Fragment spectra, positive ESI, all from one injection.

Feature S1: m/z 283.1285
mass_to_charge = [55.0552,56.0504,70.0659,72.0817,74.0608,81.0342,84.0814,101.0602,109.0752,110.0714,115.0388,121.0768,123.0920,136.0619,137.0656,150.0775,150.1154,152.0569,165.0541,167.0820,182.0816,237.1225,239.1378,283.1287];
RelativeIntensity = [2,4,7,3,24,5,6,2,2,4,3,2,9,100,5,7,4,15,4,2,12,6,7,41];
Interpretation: The ion is C13H19N2O5+. A better scan would help confirm this. It comes off at 0.5 min.

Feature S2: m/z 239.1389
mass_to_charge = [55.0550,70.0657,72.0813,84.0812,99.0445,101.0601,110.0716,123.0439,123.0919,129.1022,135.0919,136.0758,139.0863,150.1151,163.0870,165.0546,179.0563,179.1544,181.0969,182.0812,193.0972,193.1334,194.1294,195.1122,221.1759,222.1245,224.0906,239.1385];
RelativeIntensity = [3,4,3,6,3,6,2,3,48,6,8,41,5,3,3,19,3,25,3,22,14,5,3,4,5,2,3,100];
ann = ["C4H7+","C4H8N+","C4H10N+","C5H10N+","C5H7O2+","C5H9O2+","","C7H7O2+","C7H11N2+","C6H13N2O+","C8H11N2+","C8H10NO+","C7H11N2O+","","C9H11N2O+ (C3H8O2 lost)","C9H9O3+ (C3H10N2 lost)","","","C9H13N2O2+ (C3H6O lost)","C9H12NO3+ (C3H7N lost)","C10H13N2O2+ (C2H6O lost)","C11H17N2O+ (CH2O2 lost)","","","","","","precursor"]
Interpretation: [M+H]+ of C12H18N2O3; a weak lead is NCCCNC(Cc1ccc(O)cc1)C(=O)O or something close to it. (p = 0.51). It comes off at 0.5 min.
Chance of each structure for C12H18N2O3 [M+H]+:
  38% NCCCNC(Cc1ccc(O)cc1)C(=O)O
  62% none of these

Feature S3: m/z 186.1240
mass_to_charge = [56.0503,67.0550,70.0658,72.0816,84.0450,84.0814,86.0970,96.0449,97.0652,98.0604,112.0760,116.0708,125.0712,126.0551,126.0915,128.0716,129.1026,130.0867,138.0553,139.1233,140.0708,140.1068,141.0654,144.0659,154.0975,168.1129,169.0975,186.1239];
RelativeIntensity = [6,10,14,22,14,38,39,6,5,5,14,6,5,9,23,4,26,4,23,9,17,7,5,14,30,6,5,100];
ann = ["C3H6N+","C5H7+","C4H8N+","C4H10N+","C4H6NO+","C5H10N+","C5H12N+","C5H6NO+ (C3H10N2O lost)","C6H9O+ (C2H7N3O lost)","C5H8NO+ (C3H8N2O lost)","C6H10NO+ (C2H6N2O lost)","C5H10NO2+ (C3H6N2 lost)","C6H9N2O+ (C2H7NO lost)","C6H8NO2+ (C2H8N2 lost)","C7H12NO+ (CH4N2O lost)","C6H10NO2+ (C2H6N2 lost)","C6H13N2O+ (C2H3NO lost)","C6H12NO2+ (C2H4N2 lost)","","","C7H10NO2+ (CH6N2 lost)","","C6H9N2O2+ (C2H7N lost)","","C7H12N3O+ (CH4O lost)","C8H14N3O+ (H2O lost)","C8H13N2O2+ (NH3 lost)","precursor"]
Interpretation: Ion formula probably C8H16N3O2+. A better scan would help confirm this. (p = 0.68). It comes off at 0.5 min.

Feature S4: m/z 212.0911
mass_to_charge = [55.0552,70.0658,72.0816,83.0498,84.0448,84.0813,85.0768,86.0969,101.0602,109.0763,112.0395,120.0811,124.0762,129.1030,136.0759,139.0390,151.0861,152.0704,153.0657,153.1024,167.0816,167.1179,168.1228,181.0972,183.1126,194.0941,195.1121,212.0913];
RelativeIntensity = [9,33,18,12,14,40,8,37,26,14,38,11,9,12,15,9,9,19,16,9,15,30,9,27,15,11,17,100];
ann = ["C4H7+","C4H8N+","C4H10N+","C5H7O+","C4H6NO+","C5H10N+","","","C5H9O2+","","C5H6NO2+","C8H10N+ (C2H4O4 lost)","C7H10NO+ (C3H4O3 lost)","","C8H10NO+ (C2H4O3 lost)","C7H7O3+ (C3H7NO lost)","","C8H10NO2+ (C2H4O2 lost)","","","","","","","","","","precursor"]
Interpretation: Likely formula C10H13NO4 ([M+H]+, ion C10H14NO4+). A better scan would help confirm this. (p = 0.76). It comes off at 0.5 min.
Chance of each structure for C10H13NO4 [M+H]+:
  19% 6-Maleimidocaproic acid, O=C(O)CCCCCN1C(=O)C=CC1=O
  81% none of these

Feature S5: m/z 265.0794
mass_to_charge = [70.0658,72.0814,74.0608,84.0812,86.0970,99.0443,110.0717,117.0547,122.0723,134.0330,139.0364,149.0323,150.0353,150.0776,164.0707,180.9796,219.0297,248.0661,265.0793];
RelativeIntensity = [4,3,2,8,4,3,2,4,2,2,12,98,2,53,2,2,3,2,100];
ann = ["","","","C5H10N+","","","","C5H9O3+ (*C1CC(O)C(CO)O1)","","","C5H8NaO3+","C5H6N2NaO2+","","","","","","","precursor"]
Interpretation: Likely Thymidine, Cc1cn(C2CC(O)C(CO)O2)c(=O)[nH]c1=O (C10H14N2O5, [M+Na]+). (p = 0.78). It comes off at 0.5 min.
Chance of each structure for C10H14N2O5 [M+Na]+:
  78% Thymidine, Cc1cn(C2CC(O)C(CO)O2)c(=O)[nH]c1=O
  22% none of these

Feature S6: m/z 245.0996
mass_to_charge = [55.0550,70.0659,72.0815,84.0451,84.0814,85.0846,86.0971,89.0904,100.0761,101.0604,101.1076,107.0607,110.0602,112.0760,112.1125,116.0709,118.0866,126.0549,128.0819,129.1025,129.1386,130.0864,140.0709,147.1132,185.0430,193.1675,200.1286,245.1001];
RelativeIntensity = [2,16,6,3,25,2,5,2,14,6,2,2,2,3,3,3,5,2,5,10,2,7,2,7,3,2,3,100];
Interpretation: By mass alone: 140.0709 C7H10NO2+, 129.1025 C6H13N2O+, 128.0819 C5H10N3O+, 126.0549 C6H8NO2+, 116.0709 C5H10NO2+, 112.0760 C6H10NO+, 110.0602 C6H8NO+, 107.0607 C6H7N2+, 101.0604 C5H9O2+, 100.0761 C5H10NO+, 84.0814 C5H10N+. Often a marker: 84.0814 (lysine or pipecolate immonium); isomers are possible. It comes off at 0.5 min.

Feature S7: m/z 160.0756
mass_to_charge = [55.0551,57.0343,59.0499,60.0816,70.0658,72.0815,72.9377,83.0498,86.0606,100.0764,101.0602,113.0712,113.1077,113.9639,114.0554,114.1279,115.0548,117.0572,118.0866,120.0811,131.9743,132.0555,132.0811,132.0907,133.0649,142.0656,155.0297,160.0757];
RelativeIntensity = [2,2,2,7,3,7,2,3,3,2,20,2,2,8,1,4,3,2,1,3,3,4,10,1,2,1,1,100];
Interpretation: Ion formula probably C10H10NO+. It comes off at 0.5 min.

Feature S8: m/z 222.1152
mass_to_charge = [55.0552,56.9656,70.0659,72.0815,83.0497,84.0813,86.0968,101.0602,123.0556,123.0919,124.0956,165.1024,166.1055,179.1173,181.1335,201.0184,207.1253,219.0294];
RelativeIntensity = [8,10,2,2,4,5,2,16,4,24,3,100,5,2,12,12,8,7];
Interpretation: The ion is C9H20NO3S+. A better scan would help confirm this. Some main peaks are unassigned, so the spectrum may be mixed. It comes off at 0.5 min.

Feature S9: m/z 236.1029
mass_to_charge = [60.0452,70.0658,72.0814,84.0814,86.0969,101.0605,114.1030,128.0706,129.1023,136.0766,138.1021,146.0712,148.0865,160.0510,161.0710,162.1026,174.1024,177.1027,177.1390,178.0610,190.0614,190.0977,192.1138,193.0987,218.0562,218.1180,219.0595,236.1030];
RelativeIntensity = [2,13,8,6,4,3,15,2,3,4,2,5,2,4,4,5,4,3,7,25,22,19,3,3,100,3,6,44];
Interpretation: The ion is C11H14N3O3+. A better scan would help confirm this. It comes off at 0.5 min.

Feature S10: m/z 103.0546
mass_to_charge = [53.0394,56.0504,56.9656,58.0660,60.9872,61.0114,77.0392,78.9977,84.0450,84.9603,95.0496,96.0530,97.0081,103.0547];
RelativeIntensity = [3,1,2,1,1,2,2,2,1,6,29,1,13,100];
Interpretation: Ion formula probably C8H7+. Another ion of the same compound would help confirm this. It comes off at 0.5 min.

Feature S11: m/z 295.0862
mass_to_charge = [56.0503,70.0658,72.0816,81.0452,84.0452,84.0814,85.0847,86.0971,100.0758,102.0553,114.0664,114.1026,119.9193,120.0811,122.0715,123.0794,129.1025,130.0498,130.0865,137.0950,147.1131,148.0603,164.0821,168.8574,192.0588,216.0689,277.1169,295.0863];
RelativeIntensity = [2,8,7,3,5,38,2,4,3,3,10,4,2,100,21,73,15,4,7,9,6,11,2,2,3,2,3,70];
ann = ["","C4H8N+","C4H10N+","","C4H6NO+","C5H10N+","","","","","C4H8N3O+","","","C8H10N+","C6H8N3+","C6H9N3+•","","","C6H12NO2+","","","","","","","","","precursor"]
Interpretation: Ion formula probably C12H15N4O3S+. (p = 0.72). It comes off at 0.5 min.
Chance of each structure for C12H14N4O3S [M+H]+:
  13% Cc1ncc(Cn2c(C)c(CC(=O)O)sc2=O)c(N)n1 (in silico)
  87% none of these

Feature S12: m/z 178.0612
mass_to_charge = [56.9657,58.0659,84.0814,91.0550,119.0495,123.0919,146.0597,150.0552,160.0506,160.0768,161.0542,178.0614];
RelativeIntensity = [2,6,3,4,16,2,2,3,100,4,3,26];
ann = ["","","","C7H7+ (CHN3O2 lost)","","","","","C8H6N3O+ (H2O lost)","","","precursor"]
Interpretation: Likely formula C8H7N3O2 ([M+H]+, ion C8H8N3O2+). (p = 0.74). It comes off at 0.5 min.

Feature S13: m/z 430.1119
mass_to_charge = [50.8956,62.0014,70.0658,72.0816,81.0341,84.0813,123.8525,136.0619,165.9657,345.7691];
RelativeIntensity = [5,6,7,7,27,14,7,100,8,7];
ann = ["","","C4H8N+","C4H10N+","C5H5O+","C5H10N+","","C5H6N5+","",""]
Interpretation: Ion formula probably C15H21N5O8P+. (p = 0.70). It comes off at 0.5 min.

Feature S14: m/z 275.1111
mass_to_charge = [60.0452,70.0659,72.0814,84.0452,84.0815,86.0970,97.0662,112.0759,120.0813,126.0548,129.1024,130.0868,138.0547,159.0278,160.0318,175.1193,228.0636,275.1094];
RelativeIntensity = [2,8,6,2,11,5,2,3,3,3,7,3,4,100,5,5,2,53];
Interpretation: By mass alone: 129.1024 C6H13N2O+, 86.0970 C5H12N+, 84.0815 C5H10N+, 72.0814 C4H10N+. It comes off at 0.5 min.

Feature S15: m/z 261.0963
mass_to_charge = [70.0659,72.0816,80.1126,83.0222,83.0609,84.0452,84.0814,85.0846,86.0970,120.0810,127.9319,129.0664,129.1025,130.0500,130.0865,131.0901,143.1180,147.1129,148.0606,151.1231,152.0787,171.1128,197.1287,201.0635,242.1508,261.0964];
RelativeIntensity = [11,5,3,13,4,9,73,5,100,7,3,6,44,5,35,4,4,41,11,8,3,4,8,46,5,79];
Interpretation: By mass alone: 130.0865 C6H12NO2+, 129.1025 C6H13N2O+, 129.0664 C5H9N2O2+, 86.0970 C5H12N+, 84.0814 C5H10N+. Often a marker: 86.0970 (leucine or isoleucine immonium), 84.0814 (lysine or pipecolate immonium); isomers are possible. It comes off at 0.5 min.

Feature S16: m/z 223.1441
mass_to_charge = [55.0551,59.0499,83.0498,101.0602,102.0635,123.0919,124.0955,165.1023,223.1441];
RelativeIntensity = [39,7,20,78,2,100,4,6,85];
ann = ["C4H7+","C3H7O+","C5H7O+","C5H9O2+","","C7H11N2+","","C9H13N2O+ (C3H6O lost)","precursor"]
Interpretation: Ion formula probably C12H19N2O2+. (p = 0.84). It comes off at 0.5 min.

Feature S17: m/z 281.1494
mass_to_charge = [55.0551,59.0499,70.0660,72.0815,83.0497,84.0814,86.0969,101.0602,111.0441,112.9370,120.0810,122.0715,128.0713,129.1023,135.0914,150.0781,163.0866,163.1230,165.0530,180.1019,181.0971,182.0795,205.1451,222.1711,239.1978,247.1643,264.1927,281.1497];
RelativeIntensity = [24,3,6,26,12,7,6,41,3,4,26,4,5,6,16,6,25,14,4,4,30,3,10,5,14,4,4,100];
ann = ["C4H7+","C3H7O+","C4H8N+","C4H10N+","C5H7O+","C5H10N+","C5H12N+","C5H9O2+","C6H7O2+","","C8H10N+","","C6H10NO2+","C6H13N2O+","C8H11N2+","","C9H11N2O+","C10H15N2+","","C10H14NO2+","C9H13N2O2+","","","","","","","precursor"]
Interpretation: The ion is C14H21N2O4+. A better scan would help confirm this. (p = 0.96). It comes off at 0.5 min.
Chance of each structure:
  30% C[N+](C)(C)CC(=O)NC(Cc1ccc(O)cc1)C(=O)O as [M]+
  8% Val-Tyr, CC(C)C(N)C(=O)NC(Cc1ccc(O)cc1)C(=O)O as [M+H]+
  62% none of these

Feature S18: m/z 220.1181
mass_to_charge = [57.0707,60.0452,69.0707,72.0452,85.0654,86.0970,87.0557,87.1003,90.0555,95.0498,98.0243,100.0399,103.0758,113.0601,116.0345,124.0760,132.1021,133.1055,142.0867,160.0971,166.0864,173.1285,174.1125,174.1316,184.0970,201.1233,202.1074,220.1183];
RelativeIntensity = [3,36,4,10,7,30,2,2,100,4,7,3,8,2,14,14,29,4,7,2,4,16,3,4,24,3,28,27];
ann = ["","C2H6NO+","","C3H6NO+","C5H9O+","C5H12N+","","","C3H8NO2+","","C4H4NO2+","","C5H11O2+ (*C(O)C(C)(C)CO)","","C4H6NO3+ (*C(=O)NCCC(=O)O)","C7H10NO+ (C2H8O4 lost)","C6H14NO2+ (C3H4O3 lost)","","C7H12NO2+ (C2H6O3 lost)","","","","","","C9H14NO3+ (2 H2O lost)","","C9H16NO4+ (H2O lost)","precursor"]
Interpretation: Likely pantothenic acid, CC(C)(CO)C(O)C(=O)NCCC(=O)O (C9H17NO5, [M+H]+). (p = 0.84). It comes off at 0.5 min.
Chance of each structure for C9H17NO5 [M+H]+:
  84% pantothenic acid, CC(C)(CO)C(O)C(=O)NCCC(=O)O
  16% none of these

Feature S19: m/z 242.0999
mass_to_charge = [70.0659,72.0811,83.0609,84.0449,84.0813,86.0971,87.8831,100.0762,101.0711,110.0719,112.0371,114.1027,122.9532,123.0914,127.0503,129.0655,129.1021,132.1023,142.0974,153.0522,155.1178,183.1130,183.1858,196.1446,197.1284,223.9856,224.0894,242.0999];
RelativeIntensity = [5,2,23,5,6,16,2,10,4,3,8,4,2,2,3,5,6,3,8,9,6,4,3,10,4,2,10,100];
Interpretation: The ion is C9H17NNaO5+. It comes off at 0.5 min.

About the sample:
Sample origin: Rattus norvegicus
MS platform: Q Exactive
Preparation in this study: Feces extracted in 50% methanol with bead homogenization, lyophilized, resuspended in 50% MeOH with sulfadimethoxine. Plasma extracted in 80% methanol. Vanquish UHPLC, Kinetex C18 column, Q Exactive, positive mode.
Run details: material: feces; treatment: control diet; time: time point 4; strain: Sprague Dawley; method: C18 reverse phase, positive mode, Q Exactive; latitude and longitude as deposited: 42.06 N, 87.67 W; extract: methanol-water methanol-water (1:1); sleep: sleep deprivation
Data set: ONR Primary - Stool and Plasma
